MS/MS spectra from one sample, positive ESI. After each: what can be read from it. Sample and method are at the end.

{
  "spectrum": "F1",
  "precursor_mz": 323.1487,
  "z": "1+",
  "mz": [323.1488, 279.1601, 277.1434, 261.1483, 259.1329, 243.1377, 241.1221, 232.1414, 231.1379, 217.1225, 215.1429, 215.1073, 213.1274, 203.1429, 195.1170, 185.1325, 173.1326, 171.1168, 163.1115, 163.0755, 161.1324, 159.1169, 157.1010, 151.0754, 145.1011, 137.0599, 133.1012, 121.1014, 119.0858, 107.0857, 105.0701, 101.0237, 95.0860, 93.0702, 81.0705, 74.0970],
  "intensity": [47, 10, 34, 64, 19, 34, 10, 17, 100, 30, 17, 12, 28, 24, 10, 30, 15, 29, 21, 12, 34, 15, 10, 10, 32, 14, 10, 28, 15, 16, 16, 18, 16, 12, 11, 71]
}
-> Likely formula C17H22O6 ([M+H]+, ion C17H23O6+). Eluted at 255 s.
Fragment ions: m/z 323.1488 C17H23O6+ precursor; m/z 279.1601 C16H23O4+; m/z 277.1434 C16H21O4+; m/z 261.1483 C16H21O3+; m/z 259.1329 C16H19O3+; m/z 243.1377 C16H19O2+; m/z 241.1221 C16H17O2+; m/z 231.1379 C15H19O2+; m/z 217.1225 C14H17O2+; m/z 215.1429 C15H19O+; m/z 215.1073 C14H15O2+; m/z 213.1274 C15H17O+; m/z 203.1429 C14H19O+; m/z 195.1170 C15H15+; m/z 185.1325 C14H17+; m/z 163.1115 C11H15O+; m/z 163.0755 C10H11O2+; m/z 161.1324 C12H17+; m/z 151.0754 C9H11O2+; m/z 137.0599 C8H9O2+; m/z 119.0858 C9H11+; m/z 107.0857 C8H11+; m/z 105.0701 C8H9+; m/z 101.0237 C4H5O3+; m/z 95.0860 C7H11+; m/z 93.0702 C7H9+; m/z 81.0705 C6H9+
Ranked candidates for C17H22O6 [M+H]+: CC(C)(C)C12CC3OC(=O)C4(CCCC34C13COC(=O)C3O)O2 0.07; CC1CCC23C4C(=O)OC2(OC2OC(=O)C4C2(C)C3(C)C)C1O 0.03; none of these 0.90

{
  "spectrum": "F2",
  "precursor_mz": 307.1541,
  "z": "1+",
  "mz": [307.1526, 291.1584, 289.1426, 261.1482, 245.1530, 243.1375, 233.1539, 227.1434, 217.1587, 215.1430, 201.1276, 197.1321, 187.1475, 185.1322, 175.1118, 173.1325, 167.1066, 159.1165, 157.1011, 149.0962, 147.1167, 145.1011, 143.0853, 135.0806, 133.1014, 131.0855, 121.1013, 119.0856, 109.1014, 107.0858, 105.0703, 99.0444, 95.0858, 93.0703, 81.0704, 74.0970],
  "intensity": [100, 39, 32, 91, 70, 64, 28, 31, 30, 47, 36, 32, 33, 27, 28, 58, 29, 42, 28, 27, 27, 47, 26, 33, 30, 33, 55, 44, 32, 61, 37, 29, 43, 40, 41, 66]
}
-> Likely formula C17H22O5 ([M+H]+, ion C17H23O5+). Eluted at 254 s.
Fragment ions: m/z 307.1526 C17H23O5+ precursor; m/z 261.1482 C16H21O3+; m/z 245.1530 C16H21O2+; m/z 243.1375 C16H19O2+; m/z 233.1539 C15H21O2+; m/z 227.1434 C16H19O+; m/z 217.1587 C15H21O+; m/z 215.1430 C15H19O+; m/z 201.1276 C14H17O+; m/z 197.1321 C15H17+; m/z 187.1475 C14H19+; m/z 185.1322 C14H17+; m/z 175.1118 C12H15O+; m/z 167.1066 C10H15O2+; m/z 143.0853 C11H11+; m/z 135.0806 C9H11O+; m/z 119.0856 C9H11+; m/z 109.1014 C8H13+; m/z 107.0858 C8H11+; m/z 105.0703 C8H9+; m/z 99.0444 C5H7O2+; m/z 95.0858 C7H11+; m/z 93.0703 C7H9+; m/z 81.0704 C6H9+
Ranked candidates for C17H22O5 [M+H]+: Tenulin, CC1CC2OC(=O)C3(C)C2C(OC3(C)O)C2(C)C(=O)C=CC12 0.31; CC1CCC23C4C(=O)OC2(C1)OC1OC(=O)C4C1(C)C3(C)C 0.08; CC1CCC2C(=C3CC3)C(=O)OC3OC4(C)CCC1C32OO4 0.04; none of these 0.57

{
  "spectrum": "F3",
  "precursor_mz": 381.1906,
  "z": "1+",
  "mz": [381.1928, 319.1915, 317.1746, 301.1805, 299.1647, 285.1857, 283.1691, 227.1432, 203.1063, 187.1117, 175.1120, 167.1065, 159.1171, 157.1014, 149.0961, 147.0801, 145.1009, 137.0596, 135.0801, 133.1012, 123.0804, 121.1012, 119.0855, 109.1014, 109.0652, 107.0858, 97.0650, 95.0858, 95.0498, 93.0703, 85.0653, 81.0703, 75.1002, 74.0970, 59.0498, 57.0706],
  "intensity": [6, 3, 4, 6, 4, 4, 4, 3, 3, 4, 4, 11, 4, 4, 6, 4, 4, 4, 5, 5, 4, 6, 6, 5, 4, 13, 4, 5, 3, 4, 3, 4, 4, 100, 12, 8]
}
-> Likely formula C20H28O7 ([M+H]+, ion C20H29O7+). Much of the strong signal is not assigned to this ion. Eluted at 251 s.

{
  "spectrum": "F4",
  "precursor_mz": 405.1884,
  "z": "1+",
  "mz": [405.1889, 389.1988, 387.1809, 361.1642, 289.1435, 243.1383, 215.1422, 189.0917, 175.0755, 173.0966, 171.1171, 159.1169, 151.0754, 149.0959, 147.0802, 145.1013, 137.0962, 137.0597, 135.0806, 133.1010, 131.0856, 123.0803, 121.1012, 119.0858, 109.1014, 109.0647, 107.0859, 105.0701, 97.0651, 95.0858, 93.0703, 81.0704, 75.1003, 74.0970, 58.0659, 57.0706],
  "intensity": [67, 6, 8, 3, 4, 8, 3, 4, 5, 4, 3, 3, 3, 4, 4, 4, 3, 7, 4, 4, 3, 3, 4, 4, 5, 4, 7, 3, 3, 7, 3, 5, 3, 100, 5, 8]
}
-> Tentative composition C20H30NaO7+. Much of the strong signal is not assigned to this ion. Eluted at 252 s.

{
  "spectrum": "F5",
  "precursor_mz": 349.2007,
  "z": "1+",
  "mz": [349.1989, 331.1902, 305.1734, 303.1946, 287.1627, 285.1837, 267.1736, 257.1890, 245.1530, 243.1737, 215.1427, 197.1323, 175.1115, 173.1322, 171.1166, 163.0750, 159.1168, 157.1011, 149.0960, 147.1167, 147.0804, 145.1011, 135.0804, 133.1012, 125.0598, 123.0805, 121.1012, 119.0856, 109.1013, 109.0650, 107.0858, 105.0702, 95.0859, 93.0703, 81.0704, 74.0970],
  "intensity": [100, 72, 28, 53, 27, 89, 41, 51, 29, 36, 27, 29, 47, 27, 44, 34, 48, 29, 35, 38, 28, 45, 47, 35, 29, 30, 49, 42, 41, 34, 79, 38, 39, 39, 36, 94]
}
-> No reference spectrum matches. Formula: undetermined. Losses from the precursor: H2O to 331.1902, CH2O2 to 303.1946. By mass alone: 135.0804 C9H11O+, 125.0598 C7H9O2+, 123.0805 C8H11O+, 119.0856 C9H11+, 109.1013 C8H13+, 109.0650 C7H9O+, 107.0858 C8H11+, 105.0702 C8H9+, 95.0859 C7H11+, 93.0703 C7H9+, 81.0704 C6H9+, 74.0970 C4H12N+. Eluted at 259 s.

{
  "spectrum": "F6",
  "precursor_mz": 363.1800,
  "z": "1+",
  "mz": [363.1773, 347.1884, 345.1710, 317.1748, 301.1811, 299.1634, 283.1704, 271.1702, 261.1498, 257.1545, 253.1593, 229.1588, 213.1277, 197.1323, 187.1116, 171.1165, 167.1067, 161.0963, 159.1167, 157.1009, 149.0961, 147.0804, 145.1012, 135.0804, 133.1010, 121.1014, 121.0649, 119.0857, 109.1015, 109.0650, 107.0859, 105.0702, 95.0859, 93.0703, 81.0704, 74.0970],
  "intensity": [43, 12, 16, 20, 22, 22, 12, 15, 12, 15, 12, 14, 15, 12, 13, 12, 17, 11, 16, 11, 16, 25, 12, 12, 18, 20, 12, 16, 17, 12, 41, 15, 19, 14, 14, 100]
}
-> Ion formula C20H27O6+; adduct and structure open. Eluted at 249 s.
Fragment ions: m/z 363.1773 C20H27O6+ precursor; m/z 345.1710 C20H25O5+; m/z 317.1748 C19H25O4+; m/z 301.1811 C19H25O3+; m/z 283.1704 C19H23O2+; m/z 271.1702 C18H23O2+; m/z 257.1545 C17H21O2+; m/z 253.1593 C18H21O+; m/z 229.1588 C16H21O+; m/z 213.1277 C15H17O+; m/z 197.1323 C15H17+; m/z 187.1116 C13H15O+; m/z 167.1067 C10H15O2+; m/z 161.0963 C11H13O+; m/z 135.0804 C9H11O+; m/z 121.0649 C8H9O+; m/z 119.0857 C9H11+; m/z 109.1015 C8H13+; m/z 109.0650 C7H9O+; m/z 107.0859 C8H11+; m/z 105.0702 C8H9+; m/z 95.0859 C7H11+; m/z 93.0703 C7H9+; m/z 81.0704 C6H9+

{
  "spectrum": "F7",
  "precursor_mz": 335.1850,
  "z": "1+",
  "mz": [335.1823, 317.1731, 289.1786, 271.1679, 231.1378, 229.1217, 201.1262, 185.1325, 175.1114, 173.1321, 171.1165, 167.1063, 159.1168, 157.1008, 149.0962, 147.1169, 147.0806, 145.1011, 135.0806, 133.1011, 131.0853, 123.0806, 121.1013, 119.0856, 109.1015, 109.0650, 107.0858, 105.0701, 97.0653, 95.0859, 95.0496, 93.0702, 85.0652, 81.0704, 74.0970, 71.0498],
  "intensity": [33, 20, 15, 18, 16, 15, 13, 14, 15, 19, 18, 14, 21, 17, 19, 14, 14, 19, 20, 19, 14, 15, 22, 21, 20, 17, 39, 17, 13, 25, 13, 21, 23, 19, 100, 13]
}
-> Ion formula C19H27O5+; adduct and structure open. Eluted at 257 s.
Fragment ions: m/z 335.1823 C19H27O5+ precursor; m/z 231.1378 C15H19O2+; m/z 229.1217 C15H17O2+; m/z 185.1325 C14H17+; m/z 175.1114 C12H15O+; m/z 167.1063 C10H15O2+; m/z 135.0806 C9H11O+; m/z 123.0806 C8H11O+; m/z 119.0856 C9H11+; m/z 109.1015 C8H13+; m/z 109.0650 C7H9O+; m/z 107.0858 C8H11+; m/z 105.0701 C8H9+; m/z 97.0653 C6H9O+; m/z 95.0859 C7H11+; m/z 95.0496 C6H7O+; m/z 93.0702 C7H9+; m/z 85.0652 C5H9O+; m/z 81.0704 C6H9+; m/z 71.0498 C4H7O+

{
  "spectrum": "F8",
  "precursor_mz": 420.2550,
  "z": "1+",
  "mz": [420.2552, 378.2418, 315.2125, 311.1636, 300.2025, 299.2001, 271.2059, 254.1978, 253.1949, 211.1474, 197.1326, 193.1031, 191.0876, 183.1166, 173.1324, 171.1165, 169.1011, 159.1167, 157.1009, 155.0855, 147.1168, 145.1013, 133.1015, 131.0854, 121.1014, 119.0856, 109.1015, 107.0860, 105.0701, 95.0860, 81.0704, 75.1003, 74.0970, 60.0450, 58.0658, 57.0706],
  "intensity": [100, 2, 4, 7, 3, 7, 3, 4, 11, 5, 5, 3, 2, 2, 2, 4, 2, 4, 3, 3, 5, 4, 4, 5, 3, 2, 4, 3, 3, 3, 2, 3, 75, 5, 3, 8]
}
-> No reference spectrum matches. Formula: undetermined. By mass alone: 109.1015 C8H13+. Eluted at 250 s.

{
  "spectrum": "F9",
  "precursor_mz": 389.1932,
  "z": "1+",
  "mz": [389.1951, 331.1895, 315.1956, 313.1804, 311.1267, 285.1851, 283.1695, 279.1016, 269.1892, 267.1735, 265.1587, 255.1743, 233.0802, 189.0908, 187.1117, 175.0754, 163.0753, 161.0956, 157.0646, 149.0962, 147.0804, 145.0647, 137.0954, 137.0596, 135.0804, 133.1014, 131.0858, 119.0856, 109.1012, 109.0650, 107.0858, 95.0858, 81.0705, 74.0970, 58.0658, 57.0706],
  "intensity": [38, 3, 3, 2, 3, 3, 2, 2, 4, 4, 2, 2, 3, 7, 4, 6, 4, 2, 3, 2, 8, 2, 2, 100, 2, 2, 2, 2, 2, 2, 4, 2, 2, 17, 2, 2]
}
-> Tentative composition C20H30NaO6+. This scan alone may not settle the call. Eluted at 257 s.
Fragment ions: m/z 389.1951 C20H30NaO6+ precursor; m/z 189.0908 C12H13O2+; m/z 175.0754 C11H11O2+; m/z 137.0596 C8H9O2+

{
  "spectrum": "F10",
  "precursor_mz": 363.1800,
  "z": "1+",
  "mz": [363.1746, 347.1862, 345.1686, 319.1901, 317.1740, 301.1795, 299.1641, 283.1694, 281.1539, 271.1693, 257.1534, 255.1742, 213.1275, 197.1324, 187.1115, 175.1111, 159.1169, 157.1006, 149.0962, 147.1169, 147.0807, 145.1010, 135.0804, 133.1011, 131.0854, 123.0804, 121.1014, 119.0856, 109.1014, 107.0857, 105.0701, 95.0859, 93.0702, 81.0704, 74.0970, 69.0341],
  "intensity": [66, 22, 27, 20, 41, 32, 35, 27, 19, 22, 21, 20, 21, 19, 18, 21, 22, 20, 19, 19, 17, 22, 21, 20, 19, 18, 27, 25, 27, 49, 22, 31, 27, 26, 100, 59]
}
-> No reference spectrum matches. Formula: undetermined. Losses from the precursor: CO2 to 319.1901, CH2O2 to 317.1740, CH2O2 + H2O to 299.1641. By mass alone: 135.0804 C9H11O+, 123.0804 C8H11O+, 119.0856 C9H11+, 109.1014 C8H13+, 107.0857 C8H11+, 105.0701 C8H9+, 95.0859 C7H11+, 93.0702 C7H9+, 81.0704 C6H9+, 74.0970 C4H12N+. Eluted at 259 s.

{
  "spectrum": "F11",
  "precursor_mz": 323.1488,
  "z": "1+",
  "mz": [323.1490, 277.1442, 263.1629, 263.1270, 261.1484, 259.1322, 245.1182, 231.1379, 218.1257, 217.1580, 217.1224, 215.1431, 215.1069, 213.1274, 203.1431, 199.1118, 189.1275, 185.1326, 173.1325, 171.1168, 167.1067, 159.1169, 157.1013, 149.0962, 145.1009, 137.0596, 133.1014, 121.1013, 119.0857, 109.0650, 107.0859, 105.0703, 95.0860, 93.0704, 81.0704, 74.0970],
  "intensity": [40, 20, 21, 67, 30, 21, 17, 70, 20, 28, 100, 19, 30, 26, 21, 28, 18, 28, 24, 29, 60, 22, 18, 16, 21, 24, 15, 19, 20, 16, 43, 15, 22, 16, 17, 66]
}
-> Likely formula C17H22O6 ([M+H]+, ion C17H23O6+). Eluted at 250 s.
Fragment ions: m/z 323.1490 C17H23O6+ precursor; m/z 277.1442 C16H21O4+; m/z 261.1484 C16H21O3+; m/z 259.1322 C16H19O3+; m/z 245.1182 C15H17O3+; m/z 231.1379 C15H19O2+; m/z 217.1580 C15H21O+; m/z 217.1224 C14H17O2+; m/z 215.1431 C15H19O+; m/z 215.1069 C14H15O2+; m/z 213.1274 C15H17O+; m/z 203.1431 C14H19O+; m/z 199.1118 C14H15O+; m/z 189.1275 C13H17O+; m/z 185.1326 C14H17+; m/z 167.1067 C10H15O2+; m/z 137.0596 C8H9O2+; m/z 119.0857 C9H11+; m/z 109.0650 C7H9O+; m/z 107.0859 C8H11+; m/z 105.0703 C8H9+; m/z 95.0860 C7H11+; m/z 93.0704 C7H9+; m/z 81.0704 C6H9+
Ranked candidates for C17H22O6 [M+H]+: CC(C)(C)C12CC3OC(=O)C4(CCCC34C13COC(=O)C3O)O2 0.07; CC1CCC23C4C(=O)OC2(OC2OC(=O)C4C2(C)C3(C)C)C1O 0.03; none of these 0.90

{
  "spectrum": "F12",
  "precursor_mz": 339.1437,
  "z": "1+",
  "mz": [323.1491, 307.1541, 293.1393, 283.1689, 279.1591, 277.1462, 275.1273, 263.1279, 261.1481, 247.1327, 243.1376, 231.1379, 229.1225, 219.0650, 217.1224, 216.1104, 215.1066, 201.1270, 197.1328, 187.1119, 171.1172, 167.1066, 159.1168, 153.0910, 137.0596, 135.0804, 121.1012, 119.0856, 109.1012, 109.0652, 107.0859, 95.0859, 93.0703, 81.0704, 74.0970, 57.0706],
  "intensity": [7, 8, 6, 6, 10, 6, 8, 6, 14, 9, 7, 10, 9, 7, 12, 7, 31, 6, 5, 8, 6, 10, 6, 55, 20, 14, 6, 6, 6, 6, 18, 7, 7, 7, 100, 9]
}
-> Likely formula C17H22O7 ([M+H]+, ion C17H23O7+). Eluted at 250 s.
Fragment ions: m/z 293.1393 C16H21O5+; m/z 275.1273 C16H19O4+; m/z 263.1279 C15H19O4+; m/z 261.1481 C16H21O3+; m/z 247.1327 C15H19O3+; m/z 243.1376 C16H19O2+; m/z 231.1379 C15H19O2+; m/z 229.1225 C15H17O2+; m/z 219.0650 C12H11O4+; m/z 217.1224 C14H17O2+; m/z 215.1066 C14H15O2+; m/z 201.1270 C14H17O+; m/z 197.1328 C15H17+; m/z 187.1119 C13H15O+; m/z 167.1066 C10H15O2+; m/z 153.0910 C9H13O2+; m/z 137.0596 C8H9O2+; m/z 135.0804 C9H11O+; m/z 119.0856 C9H11+; m/z 109.1012 C8H13+; m/z 109.0652 C7H9O+; m/z 107.0859 C8H11+; m/z 95.0859 C7H11+; m/z 93.0703 C7H9+; m/z 81.0704 C6H9+; m/z 57.0706 C4H9+

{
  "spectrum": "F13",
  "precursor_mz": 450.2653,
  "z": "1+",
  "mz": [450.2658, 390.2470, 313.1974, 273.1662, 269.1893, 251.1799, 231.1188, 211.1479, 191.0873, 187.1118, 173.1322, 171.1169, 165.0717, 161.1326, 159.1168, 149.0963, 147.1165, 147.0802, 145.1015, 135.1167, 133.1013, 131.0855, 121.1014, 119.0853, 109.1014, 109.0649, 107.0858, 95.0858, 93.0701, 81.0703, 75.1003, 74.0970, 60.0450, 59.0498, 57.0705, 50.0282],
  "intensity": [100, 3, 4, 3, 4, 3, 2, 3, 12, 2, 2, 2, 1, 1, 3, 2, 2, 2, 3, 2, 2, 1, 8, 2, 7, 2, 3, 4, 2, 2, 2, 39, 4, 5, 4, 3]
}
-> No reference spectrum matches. Formula: undetermined. By mass alone: 119.0853 C9H11+, 109.1014 C8H13+, 107.0858 C8H11+, 95.0858 C7H11+, 81.0703 C6H9+. Eluted at 260 s.

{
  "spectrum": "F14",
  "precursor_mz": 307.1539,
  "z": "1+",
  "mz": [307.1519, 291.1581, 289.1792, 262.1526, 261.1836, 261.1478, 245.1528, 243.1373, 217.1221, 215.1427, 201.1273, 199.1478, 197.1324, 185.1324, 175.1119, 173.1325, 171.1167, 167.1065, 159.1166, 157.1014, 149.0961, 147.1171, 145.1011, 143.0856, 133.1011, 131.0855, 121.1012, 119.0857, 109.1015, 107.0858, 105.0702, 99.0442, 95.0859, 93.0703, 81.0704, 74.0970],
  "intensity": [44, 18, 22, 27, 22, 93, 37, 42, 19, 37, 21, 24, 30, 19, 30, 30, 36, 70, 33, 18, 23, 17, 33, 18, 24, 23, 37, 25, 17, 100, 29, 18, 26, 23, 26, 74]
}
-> Likely formula C17H22O5 ([M+H]+, ion C17H23O5+). Eluted at 260 s.
Fragment ions: m/z 307.1519 C17H23O5+ precursor; m/z 243.1373 C16H19O2+; m/z 217.1221 C14H17O2+; m/z 215.1427 C15H19O+; m/z 201.1273 C14H17O+; m/z 199.1478 C15H19+; m/z 197.1324 C15H17+; m/z 185.1324 C14H17+; m/z 175.1119 C12H15O+; m/z 167.1065 C10H15O2+; m/z 143.0856 C11H11+; m/z 119.0857 C9H11+; m/z 109.1015 C8H13+; m/z 107.0858 C8H11+; m/z 105.0702 C8H9+; m/z 99.0442 C5H7O2+; m/z 95.0859 C7H11+; m/z 93.0703 C7H9+; m/z 81.0704 C6H9+
Ranked candidates for C17H22O5 [M+H]+: Tenulin, CC1CC2OC(=O)C3(C)C2C(OC3(C)O)C2(C)C(=O)C=CC12 0.31; CC1CCC23C4C(=O)OC2(C1)OC1OC(=O)C4C1(C)C3(C)C 0.08; CC1CCC2C(=C3CC3)C(=O)OC3OC4(C)CCC1C32OO4 0.04; none of these 0.57

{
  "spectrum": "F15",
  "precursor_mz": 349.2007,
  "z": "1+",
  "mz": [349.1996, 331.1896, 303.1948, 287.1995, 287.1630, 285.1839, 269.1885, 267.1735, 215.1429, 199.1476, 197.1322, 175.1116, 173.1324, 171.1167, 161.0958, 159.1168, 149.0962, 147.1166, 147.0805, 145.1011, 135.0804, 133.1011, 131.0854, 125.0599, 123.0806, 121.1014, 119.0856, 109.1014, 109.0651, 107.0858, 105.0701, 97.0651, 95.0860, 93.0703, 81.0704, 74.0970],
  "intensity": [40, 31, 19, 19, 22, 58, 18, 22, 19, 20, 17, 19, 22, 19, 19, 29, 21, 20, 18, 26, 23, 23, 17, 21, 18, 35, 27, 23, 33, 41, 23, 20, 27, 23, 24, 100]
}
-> Likely formula C20H28O5 ([M+H]+, ion C20H29O5+). Eluted at 254 s.
Fragment ions: m/z 349.1996 C20H29O5+ precursor; m/z 303.1948 C19H27O3+; m/z 215.1429 C15H19O+; m/z 199.1476 C15H19+; m/z 197.1322 C15H17+; m/z 175.1116 C12H15O+; m/z 161.0958 C11H13O+; m/z 135.0804 C9H11O+; m/z 125.0599 C7H9O2+; m/z 123.0806 C8H11O+; m/z 119.0856 C9H11+; m/z 109.1014 C8H13+; m/z 109.0651 C7H9O+; m/z 107.0858 C8H11+; m/z 105.0701 C8H9+; m/z 97.0651 C6H9O+; m/z 95.0860 C7H11+; m/z 93.0703 C7H9+; m/z 81.0704 C6H9+

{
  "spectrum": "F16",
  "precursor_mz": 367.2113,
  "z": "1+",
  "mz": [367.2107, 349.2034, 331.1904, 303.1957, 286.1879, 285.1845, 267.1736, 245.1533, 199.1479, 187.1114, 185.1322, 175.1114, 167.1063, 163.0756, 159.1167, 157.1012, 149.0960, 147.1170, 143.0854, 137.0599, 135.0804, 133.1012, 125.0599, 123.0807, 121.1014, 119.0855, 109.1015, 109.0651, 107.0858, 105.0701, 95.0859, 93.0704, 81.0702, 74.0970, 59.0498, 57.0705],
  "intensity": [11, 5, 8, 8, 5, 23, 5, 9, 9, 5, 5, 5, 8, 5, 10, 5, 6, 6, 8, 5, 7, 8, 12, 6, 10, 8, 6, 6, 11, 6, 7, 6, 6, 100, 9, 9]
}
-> Likely formula C20H30O6 ([M+H]+, ion C20H31O6+). Much of the strong signal is not assigned to this ion. Eluted at 255 s.

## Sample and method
Source given for the study: environmental samples
MS platform: Q Exactive HF
Preparation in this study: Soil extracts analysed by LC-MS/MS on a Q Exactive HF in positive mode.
This injection: setting: forest; method: positive mode LC-MS/MS, Q Exactive HF; material: forest soil
Data set: Tuebingen Forest Soil Meta-Metabolome
